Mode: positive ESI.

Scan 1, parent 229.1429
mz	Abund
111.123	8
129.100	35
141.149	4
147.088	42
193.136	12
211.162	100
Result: Best ion formula, uncertain: C12H21O4+. This scan alone may not settle the call. Much of the strong signal is not assigned to this ion. RT = 438 s

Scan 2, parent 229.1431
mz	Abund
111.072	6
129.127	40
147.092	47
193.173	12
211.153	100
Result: Best ion formula, uncertain: C12H21O4+. This scan alone may not settle the call. Much of the strong signal is not assigned to this ion. RT = 440 s

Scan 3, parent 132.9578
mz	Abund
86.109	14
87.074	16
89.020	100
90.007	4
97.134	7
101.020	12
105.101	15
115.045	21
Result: Likely inorganic or metal-containing ion. This scan alone may not settle the call. Estimated probability 0.67. RT = 438 s

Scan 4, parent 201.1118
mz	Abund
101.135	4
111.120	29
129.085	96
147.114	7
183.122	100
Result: Best ion formula, uncertain: C10H17O4+. This scan alone may not settle the call. Much of the strong signal is not assigned to this ion. RT = 440 s

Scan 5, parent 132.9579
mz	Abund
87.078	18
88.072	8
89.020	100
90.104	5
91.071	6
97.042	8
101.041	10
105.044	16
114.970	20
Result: Likely inorganic or metal-containing ion. This scan alone may not settle the call. Estimated probability 0.71. RT = 437 s

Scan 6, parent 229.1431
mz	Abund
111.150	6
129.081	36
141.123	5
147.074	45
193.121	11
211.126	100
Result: Best ion formula, uncertain: C12H21O4+. This scan alone may not settle the call. Much of the strong signal is not assigned to this ion. RT = 439 s

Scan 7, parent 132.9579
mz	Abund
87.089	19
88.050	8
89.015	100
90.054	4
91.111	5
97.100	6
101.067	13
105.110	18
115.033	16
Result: Likely inorganic or metal-containing ion. This scan alone may not settle the call. Estimated probability 0.76. RT = 439 s

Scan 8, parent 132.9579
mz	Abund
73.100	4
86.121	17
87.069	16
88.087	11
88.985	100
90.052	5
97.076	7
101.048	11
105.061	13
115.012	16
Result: Likely inorganic or metal-containing ion. This scan alone may not settle the call. Estimated probability 0.75. RT = 440 s

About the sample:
Species: Homo sapiens
Instrument: LTQ Orbitrap Velos (Thermo Scientific)
Preparation in this study: Plasma extraction, reverse phase LC-MS on LTQ Orbitrap Velos, positive electrospray ionization, two analytical batches with pooled QC injections.
Sample: material: maternal plasma
Study: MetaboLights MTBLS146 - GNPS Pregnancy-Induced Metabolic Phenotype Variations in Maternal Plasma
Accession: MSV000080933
